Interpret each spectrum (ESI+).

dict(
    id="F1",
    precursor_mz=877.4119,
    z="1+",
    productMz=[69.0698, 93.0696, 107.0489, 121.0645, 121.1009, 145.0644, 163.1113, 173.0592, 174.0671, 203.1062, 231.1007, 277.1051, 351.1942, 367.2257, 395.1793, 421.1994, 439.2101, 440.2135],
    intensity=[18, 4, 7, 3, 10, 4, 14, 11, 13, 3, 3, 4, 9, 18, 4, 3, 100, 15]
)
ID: Best ion formula, uncertain: C52H61O12+. Another ion of the same compound would help confirm this. Confidence 0.75. Eluted at 5.4 min.
Peak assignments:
  m/z 69.0698 C5H9+
  m/z 107.0489 C7H7O+
  m/z 163.1113 C11H15O+
  m/z 173.0592 C11H9O2+
  m/z 174.0671 C11H10O2+•
  m/z 351.1942 C23H27O3+
  m/z 367.2257 C24H31O3+
  m/z 395.1793 C31H23+
  m/z 439.2101 C26H31O6+

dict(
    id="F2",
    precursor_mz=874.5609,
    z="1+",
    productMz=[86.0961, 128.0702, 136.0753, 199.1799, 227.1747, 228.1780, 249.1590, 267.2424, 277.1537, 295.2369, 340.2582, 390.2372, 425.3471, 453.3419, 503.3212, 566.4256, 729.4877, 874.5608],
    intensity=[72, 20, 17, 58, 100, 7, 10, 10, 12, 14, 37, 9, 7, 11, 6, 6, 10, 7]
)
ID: Best ion formula, uncertain: C45H76N7O10+. Confidence 0.56. Eluted at 5.1 min.
Peak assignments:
  m/z 86.0961 C5H12N+
  m/z 128.0702 C6H10NO2+
  m/z 136.0753 C8H10NO+
  m/z 199.1799 C11H23N2O+
  m/z 227.1747 C12H23N2O2+
  m/z 249.1590 C14H21N2O2+
  m/z 267.2424 C16H31N2O+
  m/z 277.1537 C15H21N2O3+
  m/z 295.2369 C17H31N2O2+
  m/z 340.2582 C18H34N3O3+
  m/z 390.2372 C21H32N3O4+
  m/z 425.3471 C23H45N4O3+
  m/z 729.4877 C39H65N6O7+
  m/z 874.5608 precursor

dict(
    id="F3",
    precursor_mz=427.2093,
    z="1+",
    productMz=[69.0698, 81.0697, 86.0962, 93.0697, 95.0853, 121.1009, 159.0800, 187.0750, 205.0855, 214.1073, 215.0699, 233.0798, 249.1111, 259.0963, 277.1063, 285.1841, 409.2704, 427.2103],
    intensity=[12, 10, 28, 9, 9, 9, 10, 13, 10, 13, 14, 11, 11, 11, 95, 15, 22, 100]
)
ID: Fragments with one fitting formula: 95.0853 C7H11+, 93.0697 C7H9+, 86.0962 C5H12N+, 81.0697 C6H9+, 69.0698 C5H9+. Possible markers: 86.0962 (leucine or isoleucine immonium). Eluted at 5.4 min.

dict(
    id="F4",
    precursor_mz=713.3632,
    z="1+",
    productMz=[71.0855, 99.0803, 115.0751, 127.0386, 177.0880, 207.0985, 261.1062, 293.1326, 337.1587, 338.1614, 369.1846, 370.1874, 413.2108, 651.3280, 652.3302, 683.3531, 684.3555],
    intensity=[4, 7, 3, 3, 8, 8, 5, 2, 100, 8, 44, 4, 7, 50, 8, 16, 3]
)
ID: Neutral losses: CH2O to 683.3531. Fragments with one fitting formula: 99.0803 C6H11O+. Eluted at 5.3 min.

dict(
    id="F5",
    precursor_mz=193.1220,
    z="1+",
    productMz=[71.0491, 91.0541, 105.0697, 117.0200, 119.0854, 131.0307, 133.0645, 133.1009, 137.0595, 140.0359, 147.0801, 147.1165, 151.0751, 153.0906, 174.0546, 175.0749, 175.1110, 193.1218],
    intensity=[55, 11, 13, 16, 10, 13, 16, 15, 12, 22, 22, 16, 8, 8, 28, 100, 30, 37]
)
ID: Ion formula C12H17O2+; adduct and structure open. Confidence 1.00. Eluted at 5.2 min.
Peak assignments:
  m/z 71.0491 C4H7O+
  m/z 91.0541 C7H7+
  m/z 105.0697 C8H9+ (C4H8O2 lost)
  m/z 119.0854 C9H11+ (C3H6O2 lost)
  m/z 133.0645 C9H9O+ (C3H8O lost)
  m/z 133.1009 C10H13+ (C2H4O2 lost)
  m/z 137.0595 C8H9O2+ (C4H8 lost)
  m/z 147.0801 C10H11O+ (C2H6O lost)
  m/z 147.1165 C11H15+ (CH2O2 lost)
  m/z 151.0751 C9H11O2+ (C3H6 lost)
  m/z 153.0906 C9H13O2+ (C3H4 lost)
  m/z 175.1110 C12H15O+ (H2O lost)
  m/z 193.1218 precursor

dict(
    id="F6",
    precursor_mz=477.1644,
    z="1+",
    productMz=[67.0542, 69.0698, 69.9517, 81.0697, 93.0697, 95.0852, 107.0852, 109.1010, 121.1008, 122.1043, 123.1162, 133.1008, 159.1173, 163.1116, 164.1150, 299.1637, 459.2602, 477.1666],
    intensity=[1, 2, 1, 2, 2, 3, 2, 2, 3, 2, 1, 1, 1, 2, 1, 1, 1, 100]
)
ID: Best ion formula, uncertain: C24H31KNaO6+. Another ion of the same compound would help confirm this. Confidence 0.69. Eluted at 5.4 min.
Peak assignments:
  m/z 67.0542 C5H7+
  m/z 69.0698 C5H9+
  m/z 81.0697 C6H9+
  m/z 93.0697 C7H9+
  m/z 95.0852 C7H11+
  m/z 107.0852 C8H11+
  m/z 109.1010 C8H13+
  m/z 123.1162 C9H15+
  m/z 133.1008 C10H13+
  m/z 159.1173 C12H15+
  m/z 163.1116 C11H15O+
  m/z 477.1666 precursor

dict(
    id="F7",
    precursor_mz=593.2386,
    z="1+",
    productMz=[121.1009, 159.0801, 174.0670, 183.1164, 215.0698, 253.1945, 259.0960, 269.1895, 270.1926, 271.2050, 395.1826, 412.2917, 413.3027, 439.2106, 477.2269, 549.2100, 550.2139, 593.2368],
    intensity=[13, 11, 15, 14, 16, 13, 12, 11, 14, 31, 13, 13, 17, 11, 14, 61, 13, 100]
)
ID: Candidate ion formulas, none certain: C34H33N4O6+, score 0.14. Eluted at 5.2 min.

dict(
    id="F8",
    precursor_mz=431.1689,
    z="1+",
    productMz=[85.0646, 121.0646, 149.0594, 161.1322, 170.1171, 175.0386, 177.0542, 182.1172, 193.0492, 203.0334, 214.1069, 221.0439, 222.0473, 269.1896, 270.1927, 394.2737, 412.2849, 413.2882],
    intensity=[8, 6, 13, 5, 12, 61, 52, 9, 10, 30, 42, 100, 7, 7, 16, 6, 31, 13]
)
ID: Ion C23H27O8+, likely [M+H]+ of C23H26O8; structure open. Confidence 0.75. Eluted at 5.3 min.
Peak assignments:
  m/z 85.0646 C5H9O+
  m/z 121.0646 C8H9O+
  m/z 149.0594 C9H9O2+
  m/z 161.1322 C12H17+
  m/z 175.0386 C10H7O3+
  m/z 177.0542 C10H9O3+
  m/z 193.0492 C10H9O4+
  m/z 203.0334 C11H7O4+
  m/z 221.0439 C11H9O5+
  m/z 269.1896 C19H25O+

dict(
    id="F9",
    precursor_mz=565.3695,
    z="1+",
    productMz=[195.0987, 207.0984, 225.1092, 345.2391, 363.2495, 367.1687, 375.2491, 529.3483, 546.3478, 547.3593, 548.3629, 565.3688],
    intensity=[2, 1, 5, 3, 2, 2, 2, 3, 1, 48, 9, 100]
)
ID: Ion C30H54NaO8+, likely [M+Na]+ of C30H54O8; structure open. Likely class: Prenol lipids. Confidence 0.85. Eluted at 5.2 min.
Peak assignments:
  m/z 225.1092 C10H18NaO4+
  m/z 345.2391 C20H34NaO3+
  m/z 363.2495 C20H36NaO4+
  m/z 547.3593 C30H52NaO7+ (H2O lost)
  m/z 565.3688 precursor

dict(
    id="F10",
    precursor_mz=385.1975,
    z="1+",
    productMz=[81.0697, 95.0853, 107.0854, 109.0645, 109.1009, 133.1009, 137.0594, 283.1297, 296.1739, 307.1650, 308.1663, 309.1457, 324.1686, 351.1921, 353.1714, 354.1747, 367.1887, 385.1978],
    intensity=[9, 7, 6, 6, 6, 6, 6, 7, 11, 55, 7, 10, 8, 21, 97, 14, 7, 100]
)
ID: Ion C21H30NaO5+, likely [M+Na]+ of C21H30O5; structure open. Confidence 0.83. Eluted at 5.1 min.
Peak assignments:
  m/z 81.0697 C6H9+
  m/z 95.0853 C7H11+
  m/z 107.0854 C8H11+
  m/z 109.0645 C7H9O+
  m/z 109.1009 C8H13+
  m/z 133.1009 C10H13+
  m/z 137.0594 C8H9O2+
  m/z 283.1297 C16H20NaO3+
  m/z 296.1739 C18H25NaO2+•
  m/z 309.1457 C18H22NaO3+ (C3H8O2 lost)
  m/z 353.1714 C20H26NaO4+ (CH4O lost)
  m/z 385.1978 precursor

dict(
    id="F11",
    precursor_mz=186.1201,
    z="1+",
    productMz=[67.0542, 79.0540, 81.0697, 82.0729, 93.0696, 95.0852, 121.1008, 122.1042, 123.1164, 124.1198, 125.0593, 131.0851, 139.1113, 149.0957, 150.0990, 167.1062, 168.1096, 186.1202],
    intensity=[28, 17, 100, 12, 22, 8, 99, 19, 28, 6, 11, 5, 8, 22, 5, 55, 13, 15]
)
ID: Ion C10H17O3+, likely [M+H]+ of C10H16O3; structure open. What was isolated is the M+1 isotope of that ion. Confidence 0.88. Eluted at 5.4 min.

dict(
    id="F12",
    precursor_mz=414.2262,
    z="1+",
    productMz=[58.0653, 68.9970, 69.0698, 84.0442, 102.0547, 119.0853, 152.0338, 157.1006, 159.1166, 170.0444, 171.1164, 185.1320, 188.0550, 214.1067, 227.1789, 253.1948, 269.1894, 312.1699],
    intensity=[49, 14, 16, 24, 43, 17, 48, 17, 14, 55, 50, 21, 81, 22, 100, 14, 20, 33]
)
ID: Ion C24H32NO5+, likely [M+H]+ of C24H31NO5; structure open. Confidence 0.86. Eluted at 5.4 min.
Peak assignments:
  m/z 58.0653 C3H8N+
  m/z 68.9970 C3HO2+
  m/z 69.0698 C5H9+
  m/z 84.0442 C4H6NO+
  m/z 102.0547 C4H8NO2+
  m/z 119.0853 C9H11+
  m/z 152.0338 C7H6NO3+
  m/z 157.1006 C12H13+
  m/z 159.1166 C12H15+
  m/z 170.0444 C7H8NO4+
  m/z 171.1164 C13H15+
  m/z 185.1320 C14H17+
  m/z 188.0550 C7H10NO5+
  m/z 214.1067 C10H16NO4+
  m/z 227.1789 C17H23+
  m/z 253.1948 C19H25+
  m/z 269.1894 C19H25O+

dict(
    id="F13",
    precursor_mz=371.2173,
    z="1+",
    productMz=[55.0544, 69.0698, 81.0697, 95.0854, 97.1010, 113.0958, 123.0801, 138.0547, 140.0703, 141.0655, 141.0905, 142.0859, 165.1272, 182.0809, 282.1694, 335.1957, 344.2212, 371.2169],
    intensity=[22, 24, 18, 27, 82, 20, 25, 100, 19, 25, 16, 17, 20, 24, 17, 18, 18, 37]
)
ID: Ion C21H32NaO4+, likely [M+Na]+ of C21H32O4; structure open. A better scan would help confirm this. Confidence 0.83. Eluted at 5.4 min.
Peak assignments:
  m/z 55.0544 C4H7+
  m/z 69.0698 C5H9+
  m/z 81.0697 C6H9+
  m/z 95.0854 C7H11+
  m/z 97.1010 C7H13+
  m/z 113.0958 C7H13O+
  m/z 123.0801 C8H11O+
  m/z 141.0905 C8H13O2+
  m/z 165.1272 C11H17O+
  m/z 371.2169 precursor

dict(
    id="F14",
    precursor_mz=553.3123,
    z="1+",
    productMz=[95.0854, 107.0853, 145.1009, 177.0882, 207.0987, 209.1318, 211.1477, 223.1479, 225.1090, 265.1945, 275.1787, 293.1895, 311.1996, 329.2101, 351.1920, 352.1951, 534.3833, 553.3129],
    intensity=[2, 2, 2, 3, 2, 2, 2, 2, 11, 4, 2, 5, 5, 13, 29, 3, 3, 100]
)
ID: Best ion formula, uncertain: C31H46NaO7+. Another ion of the same compound would help confirm this. Confidence 0.53. Eluted at 5.4 min.
Peak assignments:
  m/z 95.0854 C7H11+
  m/z 107.0853 C8H11+
  m/z 145.1009 C11H13+
  m/z 177.0882 C9H14NaO2+
  m/z 207.0987 C10H16NaO3+
  m/z 209.1318 C16H17+
  m/z 211.1477 C16H19+
  m/z 223.1479 C17H19+
  m/z 225.1090 C10H18NaO4+
  m/z 265.1945 C20H25+
  m/z 275.1787 C21H23+
  m/z 293.1895 C21H25O+
  m/z 311.1996 C21H27O2+
  m/z 329.2101 C21H29O3+
  m/z 351.1920 C21H28NaO3+
  m/z 553.3129 precursor

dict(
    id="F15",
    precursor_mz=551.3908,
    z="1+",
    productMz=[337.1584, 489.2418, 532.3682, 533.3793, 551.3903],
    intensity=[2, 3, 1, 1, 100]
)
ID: Best ion formula, uncertain: C30H56NaO7+. A better scan would help confirm this. Eluted at 5.2 min.

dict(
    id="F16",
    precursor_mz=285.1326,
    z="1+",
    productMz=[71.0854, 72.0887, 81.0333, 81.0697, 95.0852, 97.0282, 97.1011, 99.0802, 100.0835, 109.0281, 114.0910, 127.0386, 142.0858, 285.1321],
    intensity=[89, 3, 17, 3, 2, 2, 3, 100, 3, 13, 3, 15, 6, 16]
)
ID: Best ion formula, uncertain: C14H21O6+. Confidence 0.82. Eluted at 5.1 min.
Peak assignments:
  m/z 71.0854 C5H11+
  m/z 81.0333 C5H5O+
  m/z 99.0802 C6H11O+
  m/z 109.0281 C6H5O2+
  m/z 127.0386 C6H7O3+
  m/z 285.1321 precursor
Possible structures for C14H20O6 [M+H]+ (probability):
  CC(=O)OC1COC2C1OC1OC3(CCCCC3)OC12 (0.13)
  none of these (0.87)

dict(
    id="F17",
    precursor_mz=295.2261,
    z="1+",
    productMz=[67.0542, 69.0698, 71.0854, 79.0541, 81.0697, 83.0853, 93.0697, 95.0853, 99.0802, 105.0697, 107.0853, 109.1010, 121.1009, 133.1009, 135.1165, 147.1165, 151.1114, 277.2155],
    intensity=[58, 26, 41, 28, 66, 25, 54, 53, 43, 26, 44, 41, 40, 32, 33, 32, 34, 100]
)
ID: Tentatively the lipid FA 18:3;O (C18H30O3, [M+H]+). Confidence 0.55. Eluted at 5.4 min.
Peak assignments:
  m/z 67.0542 C5H7+
  m/z 69.0698 C5H9+
  m/z 71.0854 C5H11+
  m/z 79.0541 C6H7+
  m/z 81.0697 C6H9+
  m/z 83.0853 C6H11+
  m/z 93.0697 C7H9+
  m/z 95.0853 C7H11+
  m/z 99.0802 C6H11O+
  m/z 105.0697 C8H9+
  m/z 107.0853 C8H11+
  m/z 109.1010 C8H13+
  m/z 133.1009 C10H13+
  m/z 135.1165 C10H15+
  m/z 147.1165 C11H15+
  m/z 151.1114 C10H15O+
  m/z 277.2155 C18H29O2+ (H2O lost)

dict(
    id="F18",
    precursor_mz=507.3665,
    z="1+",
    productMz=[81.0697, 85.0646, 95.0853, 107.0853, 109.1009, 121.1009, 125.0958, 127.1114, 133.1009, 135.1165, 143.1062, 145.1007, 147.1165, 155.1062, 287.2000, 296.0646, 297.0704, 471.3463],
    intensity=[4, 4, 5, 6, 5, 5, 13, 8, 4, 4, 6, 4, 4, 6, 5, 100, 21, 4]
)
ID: Ion formula C30H51O6+; adduct and structure open. A better scan would help confirm this. Some main peaks are unassigned, so the spectrum may be mixed. Eluted at 5.1 min.

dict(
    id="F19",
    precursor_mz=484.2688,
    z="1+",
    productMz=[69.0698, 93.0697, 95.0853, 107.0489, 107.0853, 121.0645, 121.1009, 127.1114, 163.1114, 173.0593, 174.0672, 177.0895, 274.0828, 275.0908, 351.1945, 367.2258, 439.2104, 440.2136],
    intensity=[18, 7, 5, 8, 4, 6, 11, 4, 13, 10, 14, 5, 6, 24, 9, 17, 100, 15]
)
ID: Best ion formula, uncertain: C28H38NO6+. A better scan would help confirm this. Confidence 0.76. Eluted at 5.3 min.
Peak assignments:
  m/z 69.0698 C5H9+
  m/z 93.0697 C7H9+
  m/z 95.0853 C7H11+
  m/z 107.0489 C7H7O+
  m/z 107.0853 C8H11+
  m/z 121.0645 C8H9O+
  m/z 127.1114 C8H15O+
  m/z 163.1114 C11H15O+
  m/z 173.0593 C11H9O2+
  m/z 174.0672 C11H10O2+•
  m/z 275.0908 C15H15O5+
  m/z 351.1945 C23H27O3+
  m/z 367.2258 C24H31O3+
  m/z 439.2104 C26H31O6+ (C2H7N lost)

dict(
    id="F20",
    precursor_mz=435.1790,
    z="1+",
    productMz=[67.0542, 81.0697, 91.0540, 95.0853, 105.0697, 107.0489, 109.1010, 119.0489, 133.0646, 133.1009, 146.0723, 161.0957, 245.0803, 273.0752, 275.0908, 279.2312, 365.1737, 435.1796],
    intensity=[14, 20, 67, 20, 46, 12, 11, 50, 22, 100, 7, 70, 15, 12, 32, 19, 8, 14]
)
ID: Best ion formula, uncertain: C26H27O6+. Confidence 0.61. Eluted at 5.1 min.
Peak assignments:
  m/z 67.0542 C5H7+
  m/z 81.0697 C6H9+
  m/z 91.0540 C7H7+
  m/z 95.0853 C7H11+
  m/z 105.0697 C8H9+
  m/z 107.0489 C7H7O+
  m/z 109.1010 C8H13+
  m/z 119.0489 C8H7O+
  m/z 133.0646 C9H9O+
  m/z 133.1009 C10H13+
  m/z 161.0957 C11H13O+
  m/z 245.0803 C14H13O4+
  m/z 273.0752 C15H13O5+
  m/z 275.0908 C15H15O5+
  m/z 365.1737 C23H25O4+ (C3H2O2 lost)
  m/z 435.1796 precursor

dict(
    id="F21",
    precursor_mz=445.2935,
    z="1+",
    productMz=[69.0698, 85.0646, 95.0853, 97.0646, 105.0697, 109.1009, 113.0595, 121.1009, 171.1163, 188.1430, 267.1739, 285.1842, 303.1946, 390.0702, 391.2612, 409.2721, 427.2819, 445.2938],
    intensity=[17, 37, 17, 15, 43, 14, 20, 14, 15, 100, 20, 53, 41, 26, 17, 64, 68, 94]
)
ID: Ion C27H41O5+, likely [M+H]+ of C27H40O5; structure open. Confidence 0.80. Eluted at 5.4 min.
Peak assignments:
  m/z 69.0698 C5H9+
  m/z 85.0646 C5H9O+
  m/z 95.0853 C7H11+
  m/z 97.0646 C6H9O+
  m/z 105.0697 C8H9+
  m/z 109.1009 C8H13+
  m/z 113.0595 C6H9O2+
  m/z 171.1163 C13H15+
  m/z 267.1739 C19H23O+
  m/z 285.1842 C19H25O2+
  m/z 303.1946 C19H27O3+
  m/z 391.2612 C27H35O2+ (3 H2O lost)
  m/z 409.2721 C27H37O3+ (2 H2O lost)
  m/z 427.2819 C27H39O4+ (H2O lost)
  m/z 445.2938 precursor

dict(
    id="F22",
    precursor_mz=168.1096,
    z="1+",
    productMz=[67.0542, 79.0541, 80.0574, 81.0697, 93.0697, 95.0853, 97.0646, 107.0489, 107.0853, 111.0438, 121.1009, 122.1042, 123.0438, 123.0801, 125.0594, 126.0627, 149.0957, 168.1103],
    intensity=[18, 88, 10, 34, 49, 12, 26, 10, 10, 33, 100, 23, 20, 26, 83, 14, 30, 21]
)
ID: Ion C10H15O2+, likely [M+H]+ of C10H14O2; structure open. What was isolated is the M+1 isotope of that ion. Confidence 0.73. Eluted at 5.2 min.

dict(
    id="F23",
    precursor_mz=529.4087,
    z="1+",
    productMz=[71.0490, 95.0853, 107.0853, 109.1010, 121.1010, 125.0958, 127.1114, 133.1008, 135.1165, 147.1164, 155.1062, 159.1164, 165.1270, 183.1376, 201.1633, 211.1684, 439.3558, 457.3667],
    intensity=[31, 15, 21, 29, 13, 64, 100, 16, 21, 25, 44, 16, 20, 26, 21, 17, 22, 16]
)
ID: Ion C30H57O7+, likely [M+H]+ of C30H56O7; structure open. Confidence 0.77. Eluted at 5.1 min.
Peak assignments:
  m/z 71.0490 C4H7O+
  m/z 95.0853 C7H11+
  m/z 107.0853 C8H11+
  m/z 109.1010 C8H13+
  m/z 125.0958 C8H13O+
  m/z 127.1114 C8H15O+
  m/z 133.1008 C10H13+
  m/z 135.1165 C10H15+
  m/z 147.1164 C11H15+
  m/z 155.1062 C9H15O2+
  m/z 159.1164 C12H15+
  m/z 165.1270 C11H17O+
  m/z 183.1376 C11H19O2+
  m/z 201.1633 C15H21+
  m/z 211.1684 C13H23O2+
  m/z 439.3558 C30H47O2+ (H10O5 lost)
  m/z 457.3667 C30H49O3+ (H8O4 lost)

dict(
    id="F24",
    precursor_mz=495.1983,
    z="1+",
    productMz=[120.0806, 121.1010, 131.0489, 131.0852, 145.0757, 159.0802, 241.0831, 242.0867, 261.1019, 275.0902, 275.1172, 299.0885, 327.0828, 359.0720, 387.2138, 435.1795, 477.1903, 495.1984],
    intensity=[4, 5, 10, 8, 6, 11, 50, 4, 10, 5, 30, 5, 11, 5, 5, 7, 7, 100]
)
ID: Ion C26H32NaO8+, likely [M+Na]+ of C26H32O8; structure open. A better scan would help confirm this. Confidence 0.79. Eluted at 5.3 min.
Peak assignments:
  m/z 131.0489 C9H7O+
  m/z 131.0852 C10H11+
  m/z 159.0802 C11H11O+
  m/z 241.0831 C13H14NaO3+
  m/z 275.0902 C15H15O5+
  m/z 299.0885 C15H16NaO5+
  m/z 327.0828 C16H16NaO6+
  m/z 359.0720 C16H16NaO8+
  m/z 435.1795 C26H27O6+ (H5NaO2 lost)
  m/z 495.1984 precursor

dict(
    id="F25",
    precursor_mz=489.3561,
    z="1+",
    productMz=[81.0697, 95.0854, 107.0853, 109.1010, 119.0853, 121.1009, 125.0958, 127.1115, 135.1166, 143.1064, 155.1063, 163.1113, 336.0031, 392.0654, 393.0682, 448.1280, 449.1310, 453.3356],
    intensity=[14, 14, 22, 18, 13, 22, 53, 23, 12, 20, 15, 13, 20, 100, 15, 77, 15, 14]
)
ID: Ion formula C30H49O5+; adduct and structure open. Confidence 0.99. Eluted at 5.3 min.
Peak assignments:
  m/z 81.0697 C6H9+
  m/z 95.0854 C7H11+
  m/z 107.0853 C8H11+
  m/z 109.1010 C8H13+
  m/z 119.0853 C9H11+
  m/z 125.0958 C8H13O+
  m/z 127.1115 C8H15O+
  m/z 135.1166 C10H15+
  m/z 143.1064 C8H15O2+
  m/z 155.1063 C9H15O2+
  m/z 163.1113 C11H15O+
  m/z 453.3356 C30H45O3+ (2 H2O lost)

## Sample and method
Sample origin: Alternaria
Instrument: Q Exactive
Sample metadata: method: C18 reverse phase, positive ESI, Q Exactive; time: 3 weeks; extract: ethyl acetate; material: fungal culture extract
Dataset: Chemical and Genetic Fungal Diversity
